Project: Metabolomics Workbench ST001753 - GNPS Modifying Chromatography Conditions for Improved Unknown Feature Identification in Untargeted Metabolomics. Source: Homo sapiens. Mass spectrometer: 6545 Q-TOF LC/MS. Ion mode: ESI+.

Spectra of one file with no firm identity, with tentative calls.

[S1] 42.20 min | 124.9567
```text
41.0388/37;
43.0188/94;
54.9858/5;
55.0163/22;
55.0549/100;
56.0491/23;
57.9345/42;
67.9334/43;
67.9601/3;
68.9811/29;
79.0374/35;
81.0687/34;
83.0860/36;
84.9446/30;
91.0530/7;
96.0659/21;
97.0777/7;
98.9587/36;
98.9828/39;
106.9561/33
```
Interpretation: Formula: undetermined. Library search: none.

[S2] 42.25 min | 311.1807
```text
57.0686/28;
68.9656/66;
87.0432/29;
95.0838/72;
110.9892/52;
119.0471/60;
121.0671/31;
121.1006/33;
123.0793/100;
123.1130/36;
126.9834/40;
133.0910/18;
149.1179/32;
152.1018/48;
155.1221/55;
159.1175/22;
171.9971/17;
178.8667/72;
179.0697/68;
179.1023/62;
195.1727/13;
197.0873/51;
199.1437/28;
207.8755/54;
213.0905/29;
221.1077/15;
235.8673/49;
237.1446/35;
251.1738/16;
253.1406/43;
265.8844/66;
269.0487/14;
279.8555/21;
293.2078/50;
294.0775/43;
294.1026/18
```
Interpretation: Small ions: 159.1175 C12H15+, 121.1006 C9H13+, 87.0432 C4H7O2+, 57.0686 C4H9+. Formula: undetermined. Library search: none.

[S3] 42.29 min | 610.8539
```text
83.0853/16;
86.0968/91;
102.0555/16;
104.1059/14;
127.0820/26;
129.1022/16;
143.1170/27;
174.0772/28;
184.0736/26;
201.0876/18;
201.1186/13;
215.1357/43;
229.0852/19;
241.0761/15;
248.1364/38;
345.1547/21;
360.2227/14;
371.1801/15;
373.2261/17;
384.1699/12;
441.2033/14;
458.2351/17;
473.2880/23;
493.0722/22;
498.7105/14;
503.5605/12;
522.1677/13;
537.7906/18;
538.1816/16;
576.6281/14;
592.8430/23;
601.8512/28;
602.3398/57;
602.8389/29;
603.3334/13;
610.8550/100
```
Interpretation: Losses from the precursor: H2O to 592.8430. Small ions: 104.1059 C5H14NO+, 102.0555 C4H8NO2+, 86.0968 C5H12N+, 83.0853 C6H11+. Commonly read as 104.1059 (choline), though other structures fit. Formula: undetermined. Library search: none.

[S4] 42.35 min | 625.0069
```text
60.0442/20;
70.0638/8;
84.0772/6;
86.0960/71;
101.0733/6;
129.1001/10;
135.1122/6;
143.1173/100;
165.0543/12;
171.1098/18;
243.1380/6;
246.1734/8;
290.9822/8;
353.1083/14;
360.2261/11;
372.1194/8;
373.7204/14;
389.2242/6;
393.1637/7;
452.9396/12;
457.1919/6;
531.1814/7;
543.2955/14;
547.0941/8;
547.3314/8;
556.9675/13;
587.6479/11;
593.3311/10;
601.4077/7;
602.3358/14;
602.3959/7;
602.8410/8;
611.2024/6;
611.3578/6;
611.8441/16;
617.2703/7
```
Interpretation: Small ions: 135.1122 C5H15N2O2+, 86.0960 C5H12N+, 60.0442 C2H6NO+. Commonly read as 86.0960 (leucine or isoleucine immonium), though other structures fit. Formula: undetermined. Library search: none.

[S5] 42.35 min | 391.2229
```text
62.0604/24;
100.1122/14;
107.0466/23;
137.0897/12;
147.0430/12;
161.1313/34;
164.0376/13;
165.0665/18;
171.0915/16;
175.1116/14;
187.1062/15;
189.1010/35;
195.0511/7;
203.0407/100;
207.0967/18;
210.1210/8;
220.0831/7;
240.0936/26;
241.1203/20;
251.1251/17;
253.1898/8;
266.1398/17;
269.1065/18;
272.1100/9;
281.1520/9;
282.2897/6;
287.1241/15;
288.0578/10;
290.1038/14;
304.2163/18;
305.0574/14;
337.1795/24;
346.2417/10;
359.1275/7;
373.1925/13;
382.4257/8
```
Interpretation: Small ions: 100.1122 C6H14N+, 62.0604 C2H8NO+. Formula: undetermined. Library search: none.

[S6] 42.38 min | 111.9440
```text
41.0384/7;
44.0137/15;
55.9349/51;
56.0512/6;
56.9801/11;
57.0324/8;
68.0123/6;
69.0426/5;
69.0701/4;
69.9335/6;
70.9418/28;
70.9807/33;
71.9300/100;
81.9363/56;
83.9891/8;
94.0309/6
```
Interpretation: Reads as inorganic or metal-containing ion.

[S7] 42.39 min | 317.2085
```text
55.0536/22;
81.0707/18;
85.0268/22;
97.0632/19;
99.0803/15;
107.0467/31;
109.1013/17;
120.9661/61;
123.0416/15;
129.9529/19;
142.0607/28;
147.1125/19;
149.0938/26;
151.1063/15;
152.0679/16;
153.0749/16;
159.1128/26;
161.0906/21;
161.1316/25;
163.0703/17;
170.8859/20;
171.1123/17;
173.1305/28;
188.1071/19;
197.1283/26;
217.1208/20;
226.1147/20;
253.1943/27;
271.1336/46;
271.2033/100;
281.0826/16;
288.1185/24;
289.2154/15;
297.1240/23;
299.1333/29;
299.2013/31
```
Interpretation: Best ion formula, uncertain: C18H30NaO3+.

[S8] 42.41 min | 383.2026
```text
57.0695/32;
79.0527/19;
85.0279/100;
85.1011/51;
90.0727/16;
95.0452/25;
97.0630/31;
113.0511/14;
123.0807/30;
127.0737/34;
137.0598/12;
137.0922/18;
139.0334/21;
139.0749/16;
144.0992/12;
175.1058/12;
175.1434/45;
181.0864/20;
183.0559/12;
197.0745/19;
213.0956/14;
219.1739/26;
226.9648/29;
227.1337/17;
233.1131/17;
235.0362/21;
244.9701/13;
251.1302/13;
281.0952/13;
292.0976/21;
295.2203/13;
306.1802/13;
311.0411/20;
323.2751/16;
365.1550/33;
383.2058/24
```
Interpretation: Small ions: 85.1011 C6H13+, 85.0279 C4H5O2+, 57.0695 C4H9+. Formula: undetermined. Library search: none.

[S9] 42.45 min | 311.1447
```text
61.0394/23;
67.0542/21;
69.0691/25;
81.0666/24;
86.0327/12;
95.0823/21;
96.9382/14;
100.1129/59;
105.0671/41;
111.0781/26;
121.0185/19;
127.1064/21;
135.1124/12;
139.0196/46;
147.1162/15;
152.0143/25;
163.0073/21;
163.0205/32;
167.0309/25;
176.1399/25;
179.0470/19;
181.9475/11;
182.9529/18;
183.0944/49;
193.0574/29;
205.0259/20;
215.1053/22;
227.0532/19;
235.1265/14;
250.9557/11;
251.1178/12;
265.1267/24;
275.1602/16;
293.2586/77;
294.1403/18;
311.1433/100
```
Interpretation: Losses from the precursor: C6H8O6 to 135.1124. Small ions: 147.1162 C11H15+, 100.1129 C6H14N+, 69.0691 C5H9+, 67.0542 C5H7+. Formula: undetermined. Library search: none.

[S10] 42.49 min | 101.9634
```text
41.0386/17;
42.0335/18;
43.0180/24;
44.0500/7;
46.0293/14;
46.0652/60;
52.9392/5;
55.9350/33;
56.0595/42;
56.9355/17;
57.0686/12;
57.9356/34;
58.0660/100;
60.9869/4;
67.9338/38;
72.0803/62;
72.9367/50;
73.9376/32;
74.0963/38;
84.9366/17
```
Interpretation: Losses from the precursor: NH3 to 84.9366. Formula: undetermined. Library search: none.

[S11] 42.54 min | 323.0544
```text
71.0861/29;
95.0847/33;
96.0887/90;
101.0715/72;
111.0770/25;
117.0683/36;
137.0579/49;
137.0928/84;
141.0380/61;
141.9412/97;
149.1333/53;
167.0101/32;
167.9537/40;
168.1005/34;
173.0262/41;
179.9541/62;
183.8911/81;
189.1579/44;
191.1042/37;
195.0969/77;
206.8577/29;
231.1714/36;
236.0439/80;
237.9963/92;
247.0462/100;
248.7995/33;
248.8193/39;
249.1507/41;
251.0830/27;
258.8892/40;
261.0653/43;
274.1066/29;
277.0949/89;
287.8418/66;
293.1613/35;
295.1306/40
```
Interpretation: Small ions: 101.0715 C4H9N2O+, 71.0861 C5H11+. Formula: undetermined. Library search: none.

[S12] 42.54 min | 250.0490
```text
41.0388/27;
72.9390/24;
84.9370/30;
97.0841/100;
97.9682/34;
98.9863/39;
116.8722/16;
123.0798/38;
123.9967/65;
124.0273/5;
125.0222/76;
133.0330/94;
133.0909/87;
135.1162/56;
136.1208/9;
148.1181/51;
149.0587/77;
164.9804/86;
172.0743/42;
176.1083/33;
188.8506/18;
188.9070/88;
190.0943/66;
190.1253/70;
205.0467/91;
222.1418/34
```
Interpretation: Small ions: 41.0388 C3H5+. Formula: undetermined. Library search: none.

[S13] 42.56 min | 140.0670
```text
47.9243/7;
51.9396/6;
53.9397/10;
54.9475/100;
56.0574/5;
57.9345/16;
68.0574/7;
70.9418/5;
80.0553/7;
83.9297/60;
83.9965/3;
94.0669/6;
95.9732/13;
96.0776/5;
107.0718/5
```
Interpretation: Reads as inorganic or metal-containing ion. This scan alone may not settle the call.

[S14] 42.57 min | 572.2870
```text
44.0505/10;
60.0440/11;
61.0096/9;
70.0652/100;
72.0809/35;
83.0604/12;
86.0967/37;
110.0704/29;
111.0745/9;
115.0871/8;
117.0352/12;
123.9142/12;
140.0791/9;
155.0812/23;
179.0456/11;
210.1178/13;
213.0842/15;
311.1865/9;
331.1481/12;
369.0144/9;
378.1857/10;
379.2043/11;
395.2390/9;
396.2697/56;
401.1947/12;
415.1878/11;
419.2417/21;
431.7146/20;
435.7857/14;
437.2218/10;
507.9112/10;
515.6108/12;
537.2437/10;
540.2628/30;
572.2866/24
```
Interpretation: Losses from the precursor: CH4O to 540.2628. Small ions: 115.0871 C5H11N2O+, 86.0967 C5H12N+, 83.0604 C4H7N2+, 72.0809 C4H10N+, 70.0652 C4H8N+, 60.0440 C2H6NO+, 44.0505 C2H6N+. Commonly read as 86.0967 (leucine or isoleucine immonium), 70.0652 (proline immonium), though other structures fit. Formula: undetermined. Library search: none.

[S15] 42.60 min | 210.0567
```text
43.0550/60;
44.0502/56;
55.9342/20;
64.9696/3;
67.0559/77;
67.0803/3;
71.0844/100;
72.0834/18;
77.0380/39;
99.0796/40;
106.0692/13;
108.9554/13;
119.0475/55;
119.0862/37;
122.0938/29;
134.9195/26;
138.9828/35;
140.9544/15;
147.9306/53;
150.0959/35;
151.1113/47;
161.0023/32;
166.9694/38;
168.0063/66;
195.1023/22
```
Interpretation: Small ions: 77.0380 C6H5+, 44.0502 C2H6N+, 43.0550 C3H7+. Formula: undetermined. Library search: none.

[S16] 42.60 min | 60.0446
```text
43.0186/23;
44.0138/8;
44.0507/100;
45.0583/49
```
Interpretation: Best ion formula, uncertain: C2H6NO+. The call may need more than this one scan.
